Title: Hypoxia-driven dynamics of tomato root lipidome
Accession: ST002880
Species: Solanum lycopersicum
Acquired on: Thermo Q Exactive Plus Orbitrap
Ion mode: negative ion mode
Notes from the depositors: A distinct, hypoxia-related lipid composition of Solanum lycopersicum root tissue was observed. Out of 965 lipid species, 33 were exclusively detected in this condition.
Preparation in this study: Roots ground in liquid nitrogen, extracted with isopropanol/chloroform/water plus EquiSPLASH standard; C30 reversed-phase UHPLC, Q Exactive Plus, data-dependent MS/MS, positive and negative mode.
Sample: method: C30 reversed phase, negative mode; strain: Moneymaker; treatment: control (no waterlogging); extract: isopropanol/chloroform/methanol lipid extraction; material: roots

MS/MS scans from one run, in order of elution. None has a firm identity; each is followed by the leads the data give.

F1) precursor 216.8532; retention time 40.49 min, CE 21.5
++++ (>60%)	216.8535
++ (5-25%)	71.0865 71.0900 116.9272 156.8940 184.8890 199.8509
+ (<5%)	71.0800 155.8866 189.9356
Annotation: Likely inorganic or metal-containing ion. (p = 0.80)

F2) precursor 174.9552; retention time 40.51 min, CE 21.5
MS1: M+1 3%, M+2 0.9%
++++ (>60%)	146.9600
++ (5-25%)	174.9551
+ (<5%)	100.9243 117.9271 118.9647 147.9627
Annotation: Likely calcium adduct ion: CaC3H3O6-. (p = 0.89)

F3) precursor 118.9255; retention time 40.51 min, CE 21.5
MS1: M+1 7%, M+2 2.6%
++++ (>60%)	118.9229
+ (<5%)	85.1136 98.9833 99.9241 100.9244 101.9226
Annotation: Likely inorganic or metal-containing ion. (p = 0.65)

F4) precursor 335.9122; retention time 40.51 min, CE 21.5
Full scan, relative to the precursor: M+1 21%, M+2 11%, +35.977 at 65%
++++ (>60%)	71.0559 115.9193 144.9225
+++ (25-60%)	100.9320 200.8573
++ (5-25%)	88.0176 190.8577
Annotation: Likely inorganic or metal-containing ion. (p = 0.80)

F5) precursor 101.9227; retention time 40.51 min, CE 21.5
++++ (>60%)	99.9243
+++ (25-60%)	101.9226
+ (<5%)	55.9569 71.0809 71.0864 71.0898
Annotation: Likely inorganic or metal-containing ion. A better scan would help confirm this. (p = 0.78) The spectrum may be mixed.

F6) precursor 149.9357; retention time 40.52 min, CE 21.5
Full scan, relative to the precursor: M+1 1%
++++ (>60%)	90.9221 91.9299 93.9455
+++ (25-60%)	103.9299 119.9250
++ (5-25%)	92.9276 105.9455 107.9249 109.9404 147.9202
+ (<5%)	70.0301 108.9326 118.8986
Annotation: Likely inorganic or metal-containing ion. (p = 0.80)

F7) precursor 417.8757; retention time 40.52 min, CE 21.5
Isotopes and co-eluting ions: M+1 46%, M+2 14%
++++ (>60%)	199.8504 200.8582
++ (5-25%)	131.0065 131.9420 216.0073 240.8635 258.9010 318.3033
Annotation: Likely inorganic or metal-containing ion. (p = 0.80)

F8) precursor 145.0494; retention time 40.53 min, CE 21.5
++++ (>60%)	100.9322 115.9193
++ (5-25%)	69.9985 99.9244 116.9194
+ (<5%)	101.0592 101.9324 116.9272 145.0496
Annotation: Likely inorganic or metal-containing ion. (p = 0.80) The spectrum may be mixed.

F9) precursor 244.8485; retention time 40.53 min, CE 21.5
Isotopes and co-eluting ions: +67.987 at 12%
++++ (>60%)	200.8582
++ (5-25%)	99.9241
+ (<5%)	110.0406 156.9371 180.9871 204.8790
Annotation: Likely inorganic or metal-containing ion. A better scan would help confirm this. (p = 0.78)

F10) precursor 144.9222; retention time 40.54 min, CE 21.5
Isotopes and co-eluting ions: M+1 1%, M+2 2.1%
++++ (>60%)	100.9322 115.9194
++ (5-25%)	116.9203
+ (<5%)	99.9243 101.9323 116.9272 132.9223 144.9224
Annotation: Likely inorganic or metal-containing ion. (p = 0.80)

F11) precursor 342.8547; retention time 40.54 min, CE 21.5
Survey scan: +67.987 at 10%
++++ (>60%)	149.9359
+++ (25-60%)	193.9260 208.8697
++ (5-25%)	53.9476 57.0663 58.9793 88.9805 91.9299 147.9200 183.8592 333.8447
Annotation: Likely inorganic or metal-containing ion. (p = 0.80)

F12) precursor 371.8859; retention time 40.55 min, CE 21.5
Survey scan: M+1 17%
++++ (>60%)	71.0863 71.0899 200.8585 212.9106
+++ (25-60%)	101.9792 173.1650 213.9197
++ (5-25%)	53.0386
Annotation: Likely inorganic or metal-containing ion. A better scan would help confirm this. (p = 0.78)

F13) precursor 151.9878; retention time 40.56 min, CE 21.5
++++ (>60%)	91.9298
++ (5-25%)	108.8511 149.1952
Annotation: Likely inorganic or metal-containing ion. A better scan would help confirm this. (p = 0.78)

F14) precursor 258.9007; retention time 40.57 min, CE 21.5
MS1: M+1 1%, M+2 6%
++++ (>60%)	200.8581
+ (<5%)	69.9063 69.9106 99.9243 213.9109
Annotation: Likely inorganic or metal-containing ion. A better scan would help confirm this. (p = 0.78)

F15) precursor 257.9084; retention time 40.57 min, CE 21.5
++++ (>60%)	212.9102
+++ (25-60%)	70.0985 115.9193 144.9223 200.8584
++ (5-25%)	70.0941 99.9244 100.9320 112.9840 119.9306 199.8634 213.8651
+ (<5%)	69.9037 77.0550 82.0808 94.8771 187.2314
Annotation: Likely inorganic or metal-containing ion. (p = 0.80)

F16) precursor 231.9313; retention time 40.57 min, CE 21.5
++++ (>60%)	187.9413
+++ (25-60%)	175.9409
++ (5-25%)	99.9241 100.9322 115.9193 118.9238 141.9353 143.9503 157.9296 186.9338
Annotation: Likely inorganic or metal-containing ion. (p = 0.80)

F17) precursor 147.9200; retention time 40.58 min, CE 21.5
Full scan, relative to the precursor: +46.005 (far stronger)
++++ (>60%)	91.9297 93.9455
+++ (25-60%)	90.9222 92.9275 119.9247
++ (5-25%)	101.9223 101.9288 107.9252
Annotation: Likely inorganic or metal-containing ion. (p = 0.80)

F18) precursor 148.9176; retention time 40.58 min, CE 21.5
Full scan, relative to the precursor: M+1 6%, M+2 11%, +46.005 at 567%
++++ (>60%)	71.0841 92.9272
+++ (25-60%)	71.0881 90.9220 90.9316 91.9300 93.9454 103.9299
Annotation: Likely inorganic or metal-containing ion. (p = 0.80)

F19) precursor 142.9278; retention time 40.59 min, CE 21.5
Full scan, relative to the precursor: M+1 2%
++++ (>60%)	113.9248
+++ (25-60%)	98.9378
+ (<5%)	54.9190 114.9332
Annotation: Likely inorganic or metal-containing ion. A better scan would help confirm this. (p = 0.78)

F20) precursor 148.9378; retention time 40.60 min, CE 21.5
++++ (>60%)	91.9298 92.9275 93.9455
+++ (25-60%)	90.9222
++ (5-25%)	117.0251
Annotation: Likely inorganic or metal-containing ion. (p = 0.80) The spectrum may be mixed.

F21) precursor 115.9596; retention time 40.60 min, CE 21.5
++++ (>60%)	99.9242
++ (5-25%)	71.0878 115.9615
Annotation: Likely inorganic or metal-containing ion. A better scan would help confirm this. (p = 0.77) The spectrum may be mixed.

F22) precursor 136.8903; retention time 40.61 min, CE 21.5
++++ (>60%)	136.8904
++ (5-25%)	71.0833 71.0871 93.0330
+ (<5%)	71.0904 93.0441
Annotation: Likely inorganic or metal-containing ion. A better scan would help confirm this. (p = 0.78)
